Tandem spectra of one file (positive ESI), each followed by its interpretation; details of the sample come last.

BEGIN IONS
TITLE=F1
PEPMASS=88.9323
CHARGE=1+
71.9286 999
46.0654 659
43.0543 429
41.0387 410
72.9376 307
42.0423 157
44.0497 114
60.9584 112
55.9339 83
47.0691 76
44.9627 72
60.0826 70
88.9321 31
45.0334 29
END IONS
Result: Reads as iron adduct ion (FeHO2+).

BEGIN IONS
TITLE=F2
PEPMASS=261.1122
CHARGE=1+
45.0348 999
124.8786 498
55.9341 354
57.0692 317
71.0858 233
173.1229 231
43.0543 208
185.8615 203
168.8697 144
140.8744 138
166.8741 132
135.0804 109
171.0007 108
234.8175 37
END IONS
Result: Low-mass fragments fit 135.0804 C9H11O+, 71.0858 C5H11+, 57.0692 C4H9+, 43.0543 C3H7+.

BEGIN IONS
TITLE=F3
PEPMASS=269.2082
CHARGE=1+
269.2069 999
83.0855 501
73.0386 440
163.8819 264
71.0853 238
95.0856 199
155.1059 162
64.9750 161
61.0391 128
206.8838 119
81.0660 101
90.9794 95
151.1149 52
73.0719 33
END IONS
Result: Tentative composition C14H30NaO3+.

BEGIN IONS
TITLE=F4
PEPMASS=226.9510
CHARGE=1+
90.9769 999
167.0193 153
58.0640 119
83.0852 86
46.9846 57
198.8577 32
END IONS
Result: No annotation.

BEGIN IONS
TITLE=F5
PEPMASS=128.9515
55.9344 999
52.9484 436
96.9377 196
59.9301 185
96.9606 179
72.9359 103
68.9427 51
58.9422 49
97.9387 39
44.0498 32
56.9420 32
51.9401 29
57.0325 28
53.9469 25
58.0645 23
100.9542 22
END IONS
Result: Likely inorganic or metal-containing ion.

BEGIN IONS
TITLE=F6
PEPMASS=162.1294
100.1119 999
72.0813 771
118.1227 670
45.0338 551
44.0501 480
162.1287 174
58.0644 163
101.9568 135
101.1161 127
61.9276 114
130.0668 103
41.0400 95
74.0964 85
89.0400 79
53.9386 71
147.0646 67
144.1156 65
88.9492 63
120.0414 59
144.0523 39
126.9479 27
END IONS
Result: Low-mass fragments fit 100.1119 C6H14N+, 74.0964 C4H12N+, 58.0644 C3H8N+, 44.0501 C2H6N+.

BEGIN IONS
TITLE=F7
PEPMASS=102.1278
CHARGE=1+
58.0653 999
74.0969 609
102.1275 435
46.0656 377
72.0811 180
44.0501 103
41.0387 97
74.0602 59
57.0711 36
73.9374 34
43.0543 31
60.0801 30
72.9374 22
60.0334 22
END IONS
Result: Likely Triethylamine, CCN(CC)CC (C6H15N, [M+H]+). Class: Organonitrogen compounds.
Structure candidates for C6H15N [M+H]+, most likely first: Triethylamine, CCN(CC)CC (0.80); other (0.20)
Peak formulas, by exact mass: 41.0387: C3H5+ (loss of C3H11N); 44.0501: C2H6N+ (loss of C4H10); 46.0656: C2H8N+ (loss of C4H8); 58.0653: C3H8N+ (loss of C3H8); 72.0811: C4H10N+ (loss of C2H6); 74.0969: C4H12N+ (loss of C2H4); 102.1275: C6H16N+ precursor

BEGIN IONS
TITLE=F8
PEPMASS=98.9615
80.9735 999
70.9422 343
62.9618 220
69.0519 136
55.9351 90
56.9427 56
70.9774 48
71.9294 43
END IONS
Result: Likely inorganic or metal-containing ion.

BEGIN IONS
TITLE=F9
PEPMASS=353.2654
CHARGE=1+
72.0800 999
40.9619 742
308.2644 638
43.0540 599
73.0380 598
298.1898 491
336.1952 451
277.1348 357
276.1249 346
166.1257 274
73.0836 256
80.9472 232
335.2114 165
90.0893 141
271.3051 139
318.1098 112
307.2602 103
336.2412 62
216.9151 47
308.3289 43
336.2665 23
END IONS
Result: Losses from the precursor: CH2O2 to 307.2602. Low-mass fragments fit 72.0800 C4H10N+, 43.0540 C3H7+.

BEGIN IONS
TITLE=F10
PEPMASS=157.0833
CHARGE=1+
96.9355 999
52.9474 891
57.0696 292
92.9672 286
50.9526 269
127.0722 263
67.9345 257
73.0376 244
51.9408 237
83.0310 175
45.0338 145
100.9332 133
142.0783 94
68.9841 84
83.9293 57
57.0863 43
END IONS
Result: Losses from the precursor: CH2O to 127.0722. Low-mass fragments fit 57.0696 C4H9+, 45.0338 C2H5O+.

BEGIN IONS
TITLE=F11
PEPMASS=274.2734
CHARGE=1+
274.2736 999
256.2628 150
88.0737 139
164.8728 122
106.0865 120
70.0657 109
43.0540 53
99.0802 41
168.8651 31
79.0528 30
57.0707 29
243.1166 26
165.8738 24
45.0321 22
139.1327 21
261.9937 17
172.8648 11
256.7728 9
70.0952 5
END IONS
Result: [M+H]+ of C16H35NO2; a weak lead is Lauryldiethanolamine, CCCCCCCCCCCCN(CCO)CCO or something close to it.
Structure candidates, most likely first: Lauryldiethanolamine, CCCCCCCCCCCCN(CCO)CCO as [M+H]+ (0.39); Palmitic acid, CCCCCCCCCCCCCCCC(=O)O as [M+NH4]+ (0.12); other (0.49)
Peak formulas, by exact mass: 43.0540: C3H7+; 57.0707: C4H9+; 70.0657: C4H8N+; 99.0802: C6H11O+; 106.0865: C4H12NO2+; 256.2628: C16H34NO+ (loss of H2O); 274.2736: C16H36NO2+ precursor

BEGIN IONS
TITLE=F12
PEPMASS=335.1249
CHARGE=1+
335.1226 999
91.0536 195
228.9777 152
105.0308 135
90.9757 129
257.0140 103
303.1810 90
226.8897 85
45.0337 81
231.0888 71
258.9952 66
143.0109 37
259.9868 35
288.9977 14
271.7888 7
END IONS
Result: C19H20NaO4+; most likely C19H20O4 as [M+Na]+. No structure assigned.

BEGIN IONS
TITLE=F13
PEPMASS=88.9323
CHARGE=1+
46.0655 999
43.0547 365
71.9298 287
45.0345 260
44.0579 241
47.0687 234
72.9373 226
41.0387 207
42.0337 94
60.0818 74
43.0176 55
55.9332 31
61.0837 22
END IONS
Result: Reads as iron adduct ion (FeHO2+).

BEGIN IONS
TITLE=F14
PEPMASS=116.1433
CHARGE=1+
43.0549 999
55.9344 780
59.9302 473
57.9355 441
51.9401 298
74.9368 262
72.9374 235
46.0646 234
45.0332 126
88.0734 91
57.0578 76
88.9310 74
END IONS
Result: C7H18N+; most likely C7H17N as [M+H]+. No structure assigned. Some main peaks are unassigned, so the spectrum may be mixed.

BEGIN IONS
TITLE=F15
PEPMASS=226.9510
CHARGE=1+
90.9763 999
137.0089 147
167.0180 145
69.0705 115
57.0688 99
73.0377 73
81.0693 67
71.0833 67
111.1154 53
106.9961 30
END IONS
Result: No confident match or formula.

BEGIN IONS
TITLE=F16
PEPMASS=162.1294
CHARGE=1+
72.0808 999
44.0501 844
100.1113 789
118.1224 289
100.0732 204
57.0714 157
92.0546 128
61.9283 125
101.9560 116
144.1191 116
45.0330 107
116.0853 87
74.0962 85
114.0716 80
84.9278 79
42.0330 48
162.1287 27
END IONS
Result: Losses from the precursor: H2O to 144.1191. Low-mass fragments fit 100.1113 C6H14N+, 74.0962 C4H12N+, 72.0808 C4H10N+, 44.0501 C2H6N+.

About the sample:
Organism: Homo sapiens
Instrument: 6545 Q-TOF LC/MS
Project: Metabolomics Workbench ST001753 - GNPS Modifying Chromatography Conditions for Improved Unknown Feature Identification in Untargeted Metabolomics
Tags: GNPS
Accession: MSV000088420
